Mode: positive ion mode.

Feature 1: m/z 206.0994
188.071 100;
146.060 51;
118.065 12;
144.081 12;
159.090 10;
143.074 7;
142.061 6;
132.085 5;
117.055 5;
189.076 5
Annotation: Fragments with one fitting formula: 144.081 C10H10N+, 118.065 C8H8N+. No formula scored well. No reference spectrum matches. Eluted at 91 s.

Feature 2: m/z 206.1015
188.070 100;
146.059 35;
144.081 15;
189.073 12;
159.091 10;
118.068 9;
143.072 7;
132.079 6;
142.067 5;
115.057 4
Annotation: Fragments with one fitting formula: 144.081 C10H10N+. No formula scored well. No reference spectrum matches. Eluted at 92 s.

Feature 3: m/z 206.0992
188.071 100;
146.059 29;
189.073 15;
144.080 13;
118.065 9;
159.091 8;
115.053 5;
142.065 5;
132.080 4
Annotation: Fragments with one fitting formula: 144.080 C10H10N+, 118.065 C8H8N+, 115.053 C9H7+. No formula scored well. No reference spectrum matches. Eluted at 93 s.

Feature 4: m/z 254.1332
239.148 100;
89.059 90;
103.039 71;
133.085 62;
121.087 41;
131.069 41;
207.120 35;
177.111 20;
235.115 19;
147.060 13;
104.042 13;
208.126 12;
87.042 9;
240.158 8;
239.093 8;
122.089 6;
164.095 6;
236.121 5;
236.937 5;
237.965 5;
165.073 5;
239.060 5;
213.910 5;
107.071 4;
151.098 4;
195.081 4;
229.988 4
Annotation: Fragments with one fitting formula: 103.039 C4H7O3+, 89.059 C4H9O2+. Commonly read as 89.059 (polyethylene glycol unit), though other structures fit. No formula scored well. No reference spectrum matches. Eluted at 108 s.

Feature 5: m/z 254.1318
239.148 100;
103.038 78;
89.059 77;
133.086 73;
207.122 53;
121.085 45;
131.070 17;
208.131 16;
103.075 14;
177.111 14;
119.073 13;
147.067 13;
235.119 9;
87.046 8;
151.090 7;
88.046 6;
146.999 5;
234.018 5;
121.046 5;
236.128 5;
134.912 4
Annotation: Fragments with one fitting formula: 103.038 C4H7O3+. No formula scored well. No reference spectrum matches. Eluted at 110 s.

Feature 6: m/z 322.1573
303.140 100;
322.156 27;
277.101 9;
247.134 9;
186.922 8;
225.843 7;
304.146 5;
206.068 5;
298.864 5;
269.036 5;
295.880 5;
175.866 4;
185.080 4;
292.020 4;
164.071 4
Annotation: Ion formula probably C19H20N3O2+. This scan alone may not settle the call. Eluted at 117 s.

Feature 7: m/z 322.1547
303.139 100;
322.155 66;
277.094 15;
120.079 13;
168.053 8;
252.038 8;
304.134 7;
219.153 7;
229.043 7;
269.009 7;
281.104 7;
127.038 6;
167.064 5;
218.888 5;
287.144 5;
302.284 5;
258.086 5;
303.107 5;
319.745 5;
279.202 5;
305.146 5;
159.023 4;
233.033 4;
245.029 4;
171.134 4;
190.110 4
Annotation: Ion formula probably C19H20N3O2+. This scan alone may not settle the call. Eluted at 118 s.

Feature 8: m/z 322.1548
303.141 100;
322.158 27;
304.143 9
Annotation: Ion formula probably C19H20N3O2+. This scan alone may not settle the call. Eluted at 119 s.

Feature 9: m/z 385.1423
385.142 100 <C17H25N2O6S+ (precursor)>;
237.058 89 <C12H13O3S+>;
326.105 85 <C15H20NO5S+ (loss of C2H5NO)>;
181.085 47 <C10H13O3+>;
314.105 33 <C14H20NO5S+ (loss of C3H5NO)>;
194.038 26 <C10H10O2S+•>;
222.110 22;
227.071 19 <C14H11O3+>;
205.085 17 <C12H13O3+>;
327.105 16;
238.058 15 <C10H10N2O5+•>;
222.034 12 <C11H10O3S+•>;
196.051 11;
225.058 11 <C11H13O3S+>;
206.088 10 <C11H14N2S+•>;
207.011 9 <C10H7O3S+>;
264.124 8 <C14H18NO4+>;
182.093 8;
179.015 8 <C9H7O2S+>;
175.075 7 <C11H11O2+>;
315.105 7;
154.015 7;
132.011 7 <C4H6NO2S+>;
239.083 6 <C14H11N2O2+>;
204.022 6;
260.880 6;
149.058 6;
195.105 6 <C8H19O3S+>
Annotation: Ion formula probably C17H25N2O6S+. Eluted at 128 s.

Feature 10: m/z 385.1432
385.142 100 <C17H25N2O6S+ (precursor)>;
237.058 99 <C12H13O3S+>;
326.105 53 <C15H20NO5S+ (loss of C2H5NO)>;
181.086 43 <C10H13O3+>;
314.106 28 <C14H20NO5S+ (loss of C3H5NO)>;
194.039 22 <C10H10O2S+•>;
225.057 18 <C11H13O3S+>;
238.061 13;
196.056 12;
222.113 10 <C12H16NO3+>;
327.108 10;
202.083 8;
207.012 7 <C10H7O3S+>;
179.017 7;
176.076 7;
182.092 7;
239.060 7;
193.030 7 <C10H9O2S+>;
221.104 6;
206.091 6;
205.089 6 <C9H17O3S+>;
175.071 5 <C6H11N2O4+>;
227.071 5 <C14H11O3+>;
222.031 5;
233.106 5 <C16H13N2+>;
295.084 4;
268.101 4 <C13H18NO3S+>;
191.068 4
Annotation: Ion formula probably C17H25N2O6S+. Eluted at 129 s.

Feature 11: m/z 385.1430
385.143 100 <C17H25N2O6S+ (precursor)>;
237.058 99 <C12H13O3S+>;
326.107 64 <C15H20NO5S+ (loss of C2H5NO)>;
181.086 60 <C10H13O3+>;
314.105 39 <C14H20NO5S+ (loss of C3H5NO)>;
194.038 23 <C10H10O2S+•>;
225.058 21 <C11H13O3S+>;
238.060 13;
327.106 12;
227.072 10;
205.085 10 <C12H13O3+>;
264.121 9 <C14H18NO4+>;
179.016 7 <C9H7O2S+>;
222.115 7 <C9H20NO3S+>;
191.094 7;
221.105 7;
207.011 7 <C10H7O3S+>;
296.095 6 <C14H18NO4S+ (loss of C3H7NO2)>;
182.090 6;
206.084 6 <C8H16NO3S+>;
196.056 6;
195.100 5;
239.062 4;
207.096 4 <C11H15N2S+>
Annotation: Ion C17H25N2O6S+, likely [M+H]+ of C17H24N2O6S; structure open. Eluted at 130 s.

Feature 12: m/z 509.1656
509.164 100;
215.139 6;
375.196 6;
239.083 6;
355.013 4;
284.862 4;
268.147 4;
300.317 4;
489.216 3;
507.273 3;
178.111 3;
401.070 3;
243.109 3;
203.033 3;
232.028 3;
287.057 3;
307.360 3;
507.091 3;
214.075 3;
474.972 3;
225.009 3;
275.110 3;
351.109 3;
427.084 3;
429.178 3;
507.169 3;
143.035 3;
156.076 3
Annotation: Ion formula probably C22H30NaO12+. This scan alone may not settle the call. Eluted at 137 s.

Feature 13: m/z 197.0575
197.057 100 <C11H10NaO2+ (precursor)>;
168.054 46 <C10H9NaO+•>;
139.052 11;
146.040 7;
137.032 5;
159.051 5;
149.057 5;
129.031 5 <C7H6NaO+ (loss of C4H4O)>;
133.016 5;
154.964 4;
163.028 4;
179.103 4;
195.018 3;
133.033 3
Annotation: Ion formula probably C11H10NaO2+. Another ion of the same compound would help confirm this. Eluted at 143 s.

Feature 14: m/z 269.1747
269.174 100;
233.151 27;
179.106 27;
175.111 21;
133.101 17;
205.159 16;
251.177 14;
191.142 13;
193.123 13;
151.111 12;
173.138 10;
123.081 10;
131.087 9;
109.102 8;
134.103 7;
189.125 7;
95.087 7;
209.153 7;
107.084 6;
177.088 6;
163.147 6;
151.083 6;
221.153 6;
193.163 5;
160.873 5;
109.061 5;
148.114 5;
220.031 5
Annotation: Ion formula C15H25O4+; adduct and structure open. Eluted at 146 s.

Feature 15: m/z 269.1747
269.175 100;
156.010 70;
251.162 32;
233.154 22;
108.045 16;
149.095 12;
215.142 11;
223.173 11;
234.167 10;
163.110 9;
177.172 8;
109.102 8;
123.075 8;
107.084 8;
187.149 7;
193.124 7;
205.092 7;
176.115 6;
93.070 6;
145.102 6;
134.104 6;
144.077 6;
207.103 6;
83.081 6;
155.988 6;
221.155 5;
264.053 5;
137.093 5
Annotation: Ion formula C15H25O4+; adduct and structure open. Eluted at 148 s.

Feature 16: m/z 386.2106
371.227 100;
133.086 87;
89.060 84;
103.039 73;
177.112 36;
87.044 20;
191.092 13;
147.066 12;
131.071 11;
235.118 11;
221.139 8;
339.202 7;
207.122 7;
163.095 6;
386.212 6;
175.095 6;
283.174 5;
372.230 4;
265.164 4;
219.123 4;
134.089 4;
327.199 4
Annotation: Likely magnesium adduct ion: MgC13H34N2O9+. Eluted at 150 s.

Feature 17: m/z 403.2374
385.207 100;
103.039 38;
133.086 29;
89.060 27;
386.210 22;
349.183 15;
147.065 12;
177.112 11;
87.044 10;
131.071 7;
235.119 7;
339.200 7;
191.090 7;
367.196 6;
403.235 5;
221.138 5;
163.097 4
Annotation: Likely magnesium adduct ion: MgC14H36N4O6Na+. Eluted at 150 s.

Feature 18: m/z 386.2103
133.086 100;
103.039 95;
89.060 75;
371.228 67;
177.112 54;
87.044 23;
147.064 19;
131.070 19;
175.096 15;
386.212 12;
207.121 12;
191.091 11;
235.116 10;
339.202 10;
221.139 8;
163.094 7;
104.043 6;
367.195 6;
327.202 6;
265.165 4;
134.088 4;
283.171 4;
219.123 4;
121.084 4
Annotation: Likely magnesium adduct ion: MgC13H34N2O9+. Eluted at 151 s.

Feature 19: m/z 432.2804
415.254 100 <C18H39O10+ (loss of NH3)>;
133.086 36;
432.280 36 <C18H42NO10+ (precursor)>;
89.060 33 <C4H9O2+ from *CCOCCO>;
416.257 17;
177.112 15;
221.138 6 <C10H21O5+ from *CCOCCOCCOCCOCCO>
Annotation: [M+NH4]+ of C18H38O10, probably Nonaethylene glycol, OCCOCCOCCOCCOCCOCCOCCOCCOCCO. Likely class: Organooxygen compounds. Eluted at 155 s.
Ranked candidates for C18H38O10 [M+NH4]+: Nonaethylene glycol, OCCOCCOCCOCCOCCOCCOCCOCCOCCO (0.87); none of these (0.13)

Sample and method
Species: Homo sapiens
Acquired on: maXis
Study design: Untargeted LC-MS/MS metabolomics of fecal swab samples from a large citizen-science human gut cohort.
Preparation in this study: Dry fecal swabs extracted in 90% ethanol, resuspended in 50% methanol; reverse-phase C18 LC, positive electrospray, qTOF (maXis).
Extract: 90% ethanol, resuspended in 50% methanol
Clinical group: unhealthy (not otherwise specified)
Material: feces
Project: AmericanGut3K dataset
Accession: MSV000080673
